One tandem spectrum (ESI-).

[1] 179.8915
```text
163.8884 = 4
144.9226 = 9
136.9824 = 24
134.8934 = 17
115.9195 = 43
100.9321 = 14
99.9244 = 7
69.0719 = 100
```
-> Likely inorganic or metal-containing ion. RT 3.5 min. Energy setting: 21.5.

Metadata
Source: Solanum lycopersicum
MS platform: Thermo Q Exactive Plus Orbitrap
Run details: treatment: hypoxia (48 h waterlogging); strain: Moneymaker; material: roots; extract: isopropanol/chloroform/methanol lipid extraction; method: C30 reversed phase, negative mode; chromatography: Reversed phase; Thermo Accucore C30 (150 x 2.1mm,2.6um)
Data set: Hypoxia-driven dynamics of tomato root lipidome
